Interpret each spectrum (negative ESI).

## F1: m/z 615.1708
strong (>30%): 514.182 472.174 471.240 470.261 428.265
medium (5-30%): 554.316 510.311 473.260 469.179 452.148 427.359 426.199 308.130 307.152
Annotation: Ion formula C30H31O14-; adduct and structure open. This scan alone may not settle the call. Some main peaks are unassigned, so the spectrum may be mixed. It comes off at 55.8 min. Energy setting: 35.

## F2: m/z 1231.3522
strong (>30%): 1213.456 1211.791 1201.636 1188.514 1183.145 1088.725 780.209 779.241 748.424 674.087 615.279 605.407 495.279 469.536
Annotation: Ion formula probably C60H63O28-. Another ion of the same compound would help confirm this. Some main peaks are unassigned, so the spectrum may be mixed. It comes off at 55.8 min. Energy setting: 35.

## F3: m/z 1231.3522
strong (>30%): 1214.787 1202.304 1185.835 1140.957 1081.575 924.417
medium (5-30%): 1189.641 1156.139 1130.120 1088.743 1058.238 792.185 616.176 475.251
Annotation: Ion formula probably C60H63O28-. Another ion of the same compound would help confirm this. Some main peaks are unassigned, so the spectrum may be mixed. It comes off at 55.8 min. Energy setting: 35.

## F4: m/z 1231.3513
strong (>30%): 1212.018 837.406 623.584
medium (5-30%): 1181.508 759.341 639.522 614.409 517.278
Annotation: Ion formula probably C60H63O28-. Another ion of the same compound would help confirm this. Some main peaks are unassigned, so the spectrum may be mixed. It comes off at 55.8 min. Energy setting: 35.

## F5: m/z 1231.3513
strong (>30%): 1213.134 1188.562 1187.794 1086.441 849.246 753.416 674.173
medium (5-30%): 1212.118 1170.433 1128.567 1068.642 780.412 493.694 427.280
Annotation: Ion formula probably C60H63O28-. Another ion of the same compound would help confirm this. Some main peaks are unassigned, so the spectrum may be mixed. It comes off at 55.8 min. Energy setting: 35.

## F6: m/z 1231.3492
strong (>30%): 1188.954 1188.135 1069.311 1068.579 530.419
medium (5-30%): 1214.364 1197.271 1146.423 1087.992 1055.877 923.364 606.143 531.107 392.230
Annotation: Ion formula probably C60H63O28-. Another ion of the same compound would help confirm this. Some main peaks are unassigned, so the spectrum may be mixed. It comes off at 55.9 min. Energy setting: 35.

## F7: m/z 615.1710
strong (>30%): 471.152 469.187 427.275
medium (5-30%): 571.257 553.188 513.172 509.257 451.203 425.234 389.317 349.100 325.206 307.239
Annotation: Ion formula C30H31O14-; adduct and structure open. This scan alone may not settle the call. It comes off at 56.0 min. Energy setting: 35.

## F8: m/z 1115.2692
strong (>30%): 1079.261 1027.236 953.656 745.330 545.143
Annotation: Ion formula probably C54H51O26-. This scan alone may not settle the call. It comes off at 56.1 min. Energy setting: 35.

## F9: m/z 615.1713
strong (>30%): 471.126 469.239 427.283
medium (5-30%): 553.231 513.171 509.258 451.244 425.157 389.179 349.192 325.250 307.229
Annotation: Ion formula C30H31O14-; adduct and structure open. This scan alone may not settle the call. Some main peaks are unassigned, so the spectrum may be mixed. It comes off at 56.1 min. Energy setting: 35.

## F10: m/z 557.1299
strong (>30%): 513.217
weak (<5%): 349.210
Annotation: Ion formula probably C27H25O13-. This scan alone may not settle the call. Some main peaks are unassigned, so the spectrum may be mixed. It comes off at 56.1 min. Energy setting: 35.

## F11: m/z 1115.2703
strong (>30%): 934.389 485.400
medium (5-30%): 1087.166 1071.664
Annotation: Ion formula probably C54H51O26-. This scan alone may not settle the call. Some main peaks are unassigned, so the spectrum may be mixed. It comes off at 56.1 min. Energy setting: 35.

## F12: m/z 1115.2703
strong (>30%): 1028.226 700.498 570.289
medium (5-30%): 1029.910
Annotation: Ion formula probably C54H51O26-. This scan alone may not settle the call. Some main peaks are unassigned, so the spectrum may be mixed. It comes off at 56.1 min. Energy setting: 35.

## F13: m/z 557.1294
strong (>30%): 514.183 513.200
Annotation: Ion formula probably C27H25O13-. This scan alone may not settle the call. Some main peaks are unassigned, so the spectrum may be mixed. It comes off at 56.1 min. Energy setting: 35.

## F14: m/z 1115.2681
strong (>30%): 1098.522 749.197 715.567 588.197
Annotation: Ion formula probably C54H51O26-. This scan alone may not settle the call. Some main peaks are unassigned, so the spectrum may be mixed. It comes off at 56.1 min. Energy setting: 35.

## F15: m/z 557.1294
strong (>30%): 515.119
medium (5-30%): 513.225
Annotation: Likely formula C27H26O13 ([M-H]-, ion C27H25O13-). This scan alone may not settle the call. Estimated probability 0.70. It comes off at 56.1 min. Energy setting: 35.
Assigned peaks: m/z 515.119 C25H23O12-

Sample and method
Listed for the study as a whole: Petroselinum crispum, blank sample
Mass spectrometer: LTQ-FT (Thermo Fisher Scientific)
This injection: organism: Petroselinum crispum; cultivar: Paramount; tissue: shoot; treatment: cultivation shelf grown, 15N labeled
Project: LC-MS analysis of parsley
